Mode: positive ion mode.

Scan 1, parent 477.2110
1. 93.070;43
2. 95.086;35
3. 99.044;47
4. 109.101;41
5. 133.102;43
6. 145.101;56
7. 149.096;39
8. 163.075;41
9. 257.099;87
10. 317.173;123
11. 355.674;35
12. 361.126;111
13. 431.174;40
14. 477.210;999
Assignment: Tentative composition C23H34NaO9+. A better scan would help confirm this. Estimated probability 0.75. Eluted at 272 s.
Peaks:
  477.210 C23H34NaO9+ (precursor)
  361.126 C17H22NaO7+
  317.173 C17H26NaO4+
  257.099 C10H18NaO6+
  163.075 C10H11O2+
  149.096 C10H13O+
  145.101 C11H13+
  133.102 C10H13+
  109.101 C8H13+
  99.044 C5H7O2+
  95.086 C7H11+
  93.070 C7H9+

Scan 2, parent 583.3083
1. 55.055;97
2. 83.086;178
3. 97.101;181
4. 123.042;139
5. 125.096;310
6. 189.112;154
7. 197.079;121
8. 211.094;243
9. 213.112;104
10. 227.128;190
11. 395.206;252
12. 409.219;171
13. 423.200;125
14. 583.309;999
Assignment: Tentative composition C28H48NaO11+. Estimated probability 0.57. Eluted at 270 s.
Peaks:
  583.309 C28H48NaO11+ (precursor)
  423.200 C20H32NaO8+
  409.219 C20H34NaO7+
  395.206 C21H31O7+
  227.128 C12H19O4+
  213.112 C11H17O4+
  211.094 C9H16NaO4+
  197.079 C8H14NaO4+
  189.112 C9H17O4+
  125.096 C8H13O+
  123.042 C5H8NaO2+
  97.101 C7H13+
  83.086 C6H11+
  55.055 C4H7+

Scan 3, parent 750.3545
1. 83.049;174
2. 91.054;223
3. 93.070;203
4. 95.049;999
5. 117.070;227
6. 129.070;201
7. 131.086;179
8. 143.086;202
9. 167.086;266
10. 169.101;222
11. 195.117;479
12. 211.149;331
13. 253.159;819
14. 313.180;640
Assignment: C34H56NO17+; most likely C34H52O17 as [M+NH4]+. No structure assigned. Estimated probability 0.74. Eluted at 267 s.
Peaks:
  313.180 C20H25O3+
  253.159 C18H21O+
  211.149 C16H19+
  195.117 C15H15+
  169.101 C13H13+
  167.086 C13H11+
  143.086 C11H11+
  131.086 C10H11+
  129.070 C10H9+
  117.070 C9H9+
  95.049 C6H7O+
  93.070 C7H9+
  91.054 C7H7+
  83.049 C5H7O+

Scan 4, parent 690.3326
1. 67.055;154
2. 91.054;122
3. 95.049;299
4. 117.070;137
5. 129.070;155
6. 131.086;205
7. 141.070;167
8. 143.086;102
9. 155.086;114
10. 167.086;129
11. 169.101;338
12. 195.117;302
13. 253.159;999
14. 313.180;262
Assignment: C32H52NO15+; most likely C32H48O15 as [M+NH4]+. No structure assigned. Estimated probability 0.81. Eluted at 267 s.
Peaks:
  313.180 C20H25O3+
  253.159 C18H21O+
  195.117 C15H15+
  169.101 C13H13+
  167.086 C13H11+
  155.086 C12H11+
  143.086 C11H11+
  141.070 C11H9+
  131.086 C10H11+
  129.070 C10H9+
  117.070 C9H9+
  95.049 C6H7O+
  91.054 C7H7+
  67.055 C5H7+

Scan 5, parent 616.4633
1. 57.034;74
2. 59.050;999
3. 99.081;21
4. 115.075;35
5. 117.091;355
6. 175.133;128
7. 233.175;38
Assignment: [M+NH4]+ of C30H62O11, probably PPG (10), CC(O)COC(C)COC(C)COC(C)COC(C)COC(C)COC(C)COC(C)COC(C)COC(C)CO. Class: Organooxygen compounds. Estimated probability 0.81. Eluted at 269 s.
Structure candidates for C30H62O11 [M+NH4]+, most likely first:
  PPG (10), CC(O)COC(C)COC(C)COC(C)COC(C)COC(C)COC(C)COC(C)COC(C)COC(C)CO, p=81%
  CC(O)COC(C)COC(C)COC(C)COC(C)COCC(C)OCC(C)OCC(C)OCC(C)OCC(C)O, p=6%
  other, p=13%
Peaks:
  175.133 C9H19O3+
  117.091 C6H13O2+
  59.050 C3H7O+
  57.034 C3H5O+

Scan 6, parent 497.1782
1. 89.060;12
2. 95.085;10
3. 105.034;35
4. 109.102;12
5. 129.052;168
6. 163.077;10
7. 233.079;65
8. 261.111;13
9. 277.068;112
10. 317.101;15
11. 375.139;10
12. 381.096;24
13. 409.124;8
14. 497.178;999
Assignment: C25H30NaO9+; most likely C25H30O9 as [M+Na]+. No structure assigned. Estimated probability 0.75. Eluted at 271 s.
Peaks:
  497.178 C25H30NaO9+ (precursor)
  381.096 C19H18NaO7+
  317.101 C17H17O6+
  277.068 C12H14NaO6+
  261.111 C13H18NaO4+
  233.079 C11H14NaO4+
  129.052 C4H10NaO3+
  109.102 C8H13+
  105.034 C7H5O+
  95.085 C7H11+
  89.060 C4H9O2+

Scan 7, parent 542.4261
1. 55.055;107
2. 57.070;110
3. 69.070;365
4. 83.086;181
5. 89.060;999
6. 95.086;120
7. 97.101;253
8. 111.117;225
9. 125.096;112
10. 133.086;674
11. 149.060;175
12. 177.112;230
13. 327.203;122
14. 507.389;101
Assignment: C27H60NO9+; most likely C27H56O9 as [M+NH4]+. No structure assigned. Class: Organooxygen compounds. Estimated probability 0.97. Eluted at 271 s.
Structure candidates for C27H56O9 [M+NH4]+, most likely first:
  CCCCCCCCCCCC(O)COCCOCCOCCOCCOCCOCCOCCO (in silico), p=9%
  CCCCCCCCCCCCOCOCCOCCOCCOCCOCCOCCOCCO, p=5%
  other, p=86%
Peaks:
  507.389 C27H55O8+
  327.203 C14H31O8+
  177.112 C8H17O4+
  149.060 C9H9O2+
  133.086 C6H13O3+
  125.096 C8H13O+
  111.117 C8H15+
  97.101 C7H13+
  95.086 C7H11+
  89.060 C4H9O2+
  83.086 C6H11+
  69.070 C5H9+
  57.070 C4H9+
  55.055 C4H7+

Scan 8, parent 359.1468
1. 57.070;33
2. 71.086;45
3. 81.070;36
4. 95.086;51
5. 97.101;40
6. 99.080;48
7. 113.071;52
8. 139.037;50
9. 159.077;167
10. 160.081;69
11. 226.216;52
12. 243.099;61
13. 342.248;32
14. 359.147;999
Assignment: Low-mass fragments fit 159.077 C6H11N2O3+, 113.071 C5H9N2O+, 99.080 C6H11O+, 97.101 C7H13+, 95.086 C7H11+, 81.070 C6H9+, 71.086 C5H11+, 57.070 C4H9+. Formula: undetermined. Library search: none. Eluted at 269 s.

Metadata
Organism or sample type: Homo sapiens
Instrument: Q Exactive
Study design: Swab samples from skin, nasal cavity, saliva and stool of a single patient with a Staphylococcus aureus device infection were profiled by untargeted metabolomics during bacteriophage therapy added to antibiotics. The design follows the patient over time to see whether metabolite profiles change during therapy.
Run details: time: day 4; extract: ethanol-water (1:1); material: skin swab; clinical group: Staphylococcus aureus device infection; treatment: bacteriophage therapy with antibiotics; method: C18 reverse phase, positive ESI, Q Exactive
Data set: Bacteriophage
